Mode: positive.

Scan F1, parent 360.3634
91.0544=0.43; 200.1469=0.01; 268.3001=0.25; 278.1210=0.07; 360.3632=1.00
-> Fragments with one fitting formula: 91.0544 C7H7+. RT 11.9 min.

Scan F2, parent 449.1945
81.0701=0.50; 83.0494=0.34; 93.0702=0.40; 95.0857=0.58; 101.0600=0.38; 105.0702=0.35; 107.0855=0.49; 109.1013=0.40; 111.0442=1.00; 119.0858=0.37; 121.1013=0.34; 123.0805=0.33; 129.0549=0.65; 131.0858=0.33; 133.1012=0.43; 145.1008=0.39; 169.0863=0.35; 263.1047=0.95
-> Fragments with one fitting formula: 145.1008 C11H13+, 133.1012 C10H13+, 131.0858 C10H11+, 129.0549 C6H9O3+, 123.0805 C8H11O+, 121.1013 C9H13+, 119.0858 C9H11+, 111.0442 C6H7O2+, 109.1013 C8H13+, 107.0855 C8H11+, 105.0702 C8H9+, 101.0600 C5H9O2+, 95.0857 C7H11+, 93.0702 C7H9+, 83.0494 C5H7O+, 81.0701 C6H9+. RT 10.6 min.

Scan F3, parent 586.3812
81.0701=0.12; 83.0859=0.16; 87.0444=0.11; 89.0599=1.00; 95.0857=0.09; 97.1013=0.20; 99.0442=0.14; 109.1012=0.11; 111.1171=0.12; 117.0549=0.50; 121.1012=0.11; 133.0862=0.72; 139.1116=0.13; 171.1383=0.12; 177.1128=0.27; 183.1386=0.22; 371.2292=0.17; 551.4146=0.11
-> Fragments with one fitting formula: 171.1383 C10H19O2+, 133.0862 C6H13O3+, 121.1012 C9H13+, 117.0549 C5H9O3+, 111.1171 C8H15+, 109.1012 C8H13+, 99.0442 C5H7O2+, 97.1013 C7H13+, 95.0857 C7H11+, 89.0599 C4H9O2+, 87.0444 C4H7O2+, 83.0859 C6H11+, 81.0701 C6H9+. RT 9.5 min.

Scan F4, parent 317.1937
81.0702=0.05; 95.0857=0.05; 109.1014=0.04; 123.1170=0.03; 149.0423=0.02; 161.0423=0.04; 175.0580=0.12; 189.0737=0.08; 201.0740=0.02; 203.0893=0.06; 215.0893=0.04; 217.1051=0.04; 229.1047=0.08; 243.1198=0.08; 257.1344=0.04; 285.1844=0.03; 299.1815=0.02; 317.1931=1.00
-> Fragments with one fitting formula: 123.1170 C9H15+, 109.1014 C8H13+, 95.0857 C7H11+, 81.0702 C6H9+. RT 10.7 min.

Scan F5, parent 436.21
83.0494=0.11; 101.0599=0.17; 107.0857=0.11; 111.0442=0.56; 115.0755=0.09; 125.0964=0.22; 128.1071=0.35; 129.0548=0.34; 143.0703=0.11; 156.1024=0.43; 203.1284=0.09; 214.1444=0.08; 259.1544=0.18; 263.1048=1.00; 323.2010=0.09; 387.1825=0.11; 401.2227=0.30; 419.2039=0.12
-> Fragments with one fitting formula: 156.1024 C8H14NO2+, 143.0703 C7H11O3+, 129.0548 C6H9O3+, 128.1071 C7H14NO+, 125.0964 C8H13O+, 115.0755 C6H11O2+, 111.0442 C6H7O2+, 107.0857 C8H11+, 101.0599 C5H9O2+, 83.0494 C5H7O+. RT 9.3 min.

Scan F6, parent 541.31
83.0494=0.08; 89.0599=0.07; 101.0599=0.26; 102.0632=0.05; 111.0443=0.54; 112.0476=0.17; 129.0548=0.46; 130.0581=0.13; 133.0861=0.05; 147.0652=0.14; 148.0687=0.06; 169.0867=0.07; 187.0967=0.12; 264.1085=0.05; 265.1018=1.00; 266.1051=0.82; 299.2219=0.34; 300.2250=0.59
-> Fragments with one fitting formula: 169.0867 C9H13O3+, 129.0548 C6H9O3+, 111.0443 C6H7O2+, 101.0599 C5H9O2+, 89.0599 C4H9O2+, 83.0494 C5H7O+. RT 11.1 min.

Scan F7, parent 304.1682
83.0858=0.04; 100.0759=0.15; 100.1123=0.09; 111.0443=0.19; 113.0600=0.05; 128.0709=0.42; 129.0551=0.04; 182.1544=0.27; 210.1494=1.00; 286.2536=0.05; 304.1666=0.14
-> Fragments with one fitting formula: 128.0709 C6H10NO2+, 111.0443 C6H7O2+, 100.1123 C6H14N+, 100.0759 C5H10NO+. RT 9.0 min.

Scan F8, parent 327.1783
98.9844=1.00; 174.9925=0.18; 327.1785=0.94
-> Not annotated. RT 9.3 min.

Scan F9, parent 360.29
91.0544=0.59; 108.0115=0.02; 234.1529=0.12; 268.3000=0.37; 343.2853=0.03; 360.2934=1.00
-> Fragments with one fitting formula: 91.0544 C7H7+. RT 12.3 min.

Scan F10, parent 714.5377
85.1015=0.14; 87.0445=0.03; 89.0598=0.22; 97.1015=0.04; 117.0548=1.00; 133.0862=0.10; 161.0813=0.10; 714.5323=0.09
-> Fragments with one fitting formula: 161.0813 C7H13O4+, 133.0862 C6H13O3+, 117.0548 C5H9O3+, 89.0598 C4H9O2+, 85.1015 C6H13+. RT 11.7 min.

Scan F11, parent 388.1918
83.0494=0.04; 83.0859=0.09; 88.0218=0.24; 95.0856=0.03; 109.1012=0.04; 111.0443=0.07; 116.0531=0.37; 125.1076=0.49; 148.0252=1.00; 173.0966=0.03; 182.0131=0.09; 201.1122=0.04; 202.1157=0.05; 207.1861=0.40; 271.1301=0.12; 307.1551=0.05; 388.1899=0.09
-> Fragments with one fitting formula: 125.1076 C7H13N2+, 111.0443 C6H7O2+, 83.0859 C6H11+. RT 9.6 min.

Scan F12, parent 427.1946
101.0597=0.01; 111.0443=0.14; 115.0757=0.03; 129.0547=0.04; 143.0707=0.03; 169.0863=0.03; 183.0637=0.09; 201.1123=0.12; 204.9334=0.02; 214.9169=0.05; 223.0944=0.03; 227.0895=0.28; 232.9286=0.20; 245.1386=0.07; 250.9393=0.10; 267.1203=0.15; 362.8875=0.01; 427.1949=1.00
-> Fragments with one fitting formula: 143.0707 C7H11O3+, 129.0547 C6H9O3+, 115.0757 C6H11O2+, 111.0443 C6H7O2+, 101.0597 C5H9O2+. RT 13.1 min.

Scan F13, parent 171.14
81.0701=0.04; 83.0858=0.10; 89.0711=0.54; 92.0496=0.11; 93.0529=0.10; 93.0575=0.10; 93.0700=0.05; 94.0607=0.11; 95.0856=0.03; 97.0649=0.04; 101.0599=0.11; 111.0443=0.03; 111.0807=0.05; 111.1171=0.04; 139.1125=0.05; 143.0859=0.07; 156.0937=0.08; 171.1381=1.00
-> Fragments with one fitting formula: 139.1125 C9H15O+, 111.1171 C8H15+, 111.0807 C7H11O+, 101.0599 C5H9O2+, 97.0649 C6H9O+, 95.0856 C7H11+, 83.0858 C6H11+, 81.0701 C6H9+. RT 9.9 min.

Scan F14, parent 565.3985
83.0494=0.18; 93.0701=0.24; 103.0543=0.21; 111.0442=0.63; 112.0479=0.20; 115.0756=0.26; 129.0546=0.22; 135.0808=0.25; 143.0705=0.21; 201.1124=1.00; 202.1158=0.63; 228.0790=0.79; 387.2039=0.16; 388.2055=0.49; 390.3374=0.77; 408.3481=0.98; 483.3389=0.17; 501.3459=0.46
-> Fragments with one fitting formula: 143.0705 C7H11O3+, 135.0808 C9H11O+, 129.0546 C6H9O3+, 115.0756 C6H11O2+, 111.0442 C6H7O2+, 103.0543 C8H7+, 93.0701 C7H9+, 83.0494 C5H7O+. RT 10.1 min.

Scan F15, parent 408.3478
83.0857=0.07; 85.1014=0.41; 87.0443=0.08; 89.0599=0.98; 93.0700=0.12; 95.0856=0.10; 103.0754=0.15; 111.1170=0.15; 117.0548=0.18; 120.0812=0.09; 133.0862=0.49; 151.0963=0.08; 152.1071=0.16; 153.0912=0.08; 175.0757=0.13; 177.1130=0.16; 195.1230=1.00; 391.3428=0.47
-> Fragments with one fitting formula: 152.1071 C9H14NO+, 133.0862 C6H13O3+, 120.0812 C8H10N+, 117.0548 C5H9O3+, 111.1170 C8H15+, 103.0754 C5H11O2+, 95.0856 C7H11+, 93.0700 C7H9+, 89.0599 C4H9O2+, 87.0443 C4H7O2+, 85.1014 C6H13+, 83.0857 C6H11+. RT 11.0 min.

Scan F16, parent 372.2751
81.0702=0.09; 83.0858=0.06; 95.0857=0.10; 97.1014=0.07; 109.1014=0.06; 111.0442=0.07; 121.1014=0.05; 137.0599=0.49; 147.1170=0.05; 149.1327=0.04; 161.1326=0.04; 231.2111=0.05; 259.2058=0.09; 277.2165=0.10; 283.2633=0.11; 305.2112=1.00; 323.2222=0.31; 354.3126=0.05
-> Fragments with one fitting formula: 111.0442 C6H7O2+, 109.1014 C8H13+, 97.1014 C7H13+, 95.0857 C7H11+, 83.0858 C6H11+, 81.0702 C6H9+. RT 10.5 min.

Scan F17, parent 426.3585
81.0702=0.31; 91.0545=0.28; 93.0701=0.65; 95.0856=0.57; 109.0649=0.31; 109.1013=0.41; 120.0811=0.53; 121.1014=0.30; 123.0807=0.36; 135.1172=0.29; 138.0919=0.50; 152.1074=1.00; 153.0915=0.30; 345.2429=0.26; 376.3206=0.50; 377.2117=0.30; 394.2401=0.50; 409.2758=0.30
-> Fragments with one fitting formula: 153.0915 C9H13O2+, 152.1074 C9H14NO+, 138.0919 C8H12NO+, 135.1172 C10H15+, 123.0807 C8H11O+, 121.1014 C9H13+, 120.0811 C8H10N+, 109.1013 C8H13+, 109.0649 C7H9O+, 95.0856 C7H11+, 93.0701 C7H9+, 91.0545 C7H7+, 81.0702 C6H9+. RT 11.0 min.

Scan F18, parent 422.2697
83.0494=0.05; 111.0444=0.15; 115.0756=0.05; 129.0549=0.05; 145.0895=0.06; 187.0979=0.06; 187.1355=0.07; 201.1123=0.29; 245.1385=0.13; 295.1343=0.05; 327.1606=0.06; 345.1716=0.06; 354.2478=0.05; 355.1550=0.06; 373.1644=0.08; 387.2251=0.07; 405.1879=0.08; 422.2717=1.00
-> Fragments with one fitting formula: 129.0549 C6H9O3+, 115.0756 C6H11O2+, 111.0444 C6H7O2+, 83.0494 C5H7O+. RT 8.7 min.

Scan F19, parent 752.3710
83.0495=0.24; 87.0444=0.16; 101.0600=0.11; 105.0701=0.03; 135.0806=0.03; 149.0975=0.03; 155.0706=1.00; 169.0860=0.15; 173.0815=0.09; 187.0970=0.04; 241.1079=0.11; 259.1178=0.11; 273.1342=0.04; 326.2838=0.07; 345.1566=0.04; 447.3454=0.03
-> Fragments with one fitting formula: 155.0706 C8H11O3+, 101.0600 C5H9O2+, 87.0444 C4H7O2+, 83.0495 C5H7O+. RT 10.1 min.

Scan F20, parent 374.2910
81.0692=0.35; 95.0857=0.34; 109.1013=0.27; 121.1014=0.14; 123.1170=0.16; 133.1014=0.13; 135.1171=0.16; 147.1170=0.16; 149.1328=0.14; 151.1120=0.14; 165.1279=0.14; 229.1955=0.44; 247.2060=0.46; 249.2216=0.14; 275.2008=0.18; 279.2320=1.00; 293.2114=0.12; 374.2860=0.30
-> Fragments with one fitting formula: 165.1279 C11H17O+, 151.1120 C10H15O+, 149.1328 C11H17+, 147.1170 C11H15+, 135.1171 C10H15+, 133.1014 C10H13+, 123.1170 C9H15+, 121.1014 C9H13+, 109.1013 C8H13+, 95.0857 C7H11+. RT 10.7 min.

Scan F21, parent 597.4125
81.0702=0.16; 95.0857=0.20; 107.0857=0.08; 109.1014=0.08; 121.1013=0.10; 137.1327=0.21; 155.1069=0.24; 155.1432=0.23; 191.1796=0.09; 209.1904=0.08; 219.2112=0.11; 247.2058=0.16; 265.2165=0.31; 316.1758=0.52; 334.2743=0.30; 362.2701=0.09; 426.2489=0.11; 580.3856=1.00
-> Fragments with one fitting formula: 155.1432 C10H19O+, 155.1069 C9H15O2+, 137.1327 C10H17+, 121.1013 C9H13+, 109.1014 C8H13+, 107.0857 C8H11+, 95.0857 C7H11+, 81.0702 C6H9+. RT 11.3 min.

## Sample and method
Source given for the study: environmental samples
Acquired on: Q Exactive
Study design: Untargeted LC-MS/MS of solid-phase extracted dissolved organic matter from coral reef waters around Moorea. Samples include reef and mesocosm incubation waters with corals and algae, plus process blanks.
Extract: solid-phase extraction (PPL)
Material: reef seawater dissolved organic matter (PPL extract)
Setting: coral reef, Moorea
Title: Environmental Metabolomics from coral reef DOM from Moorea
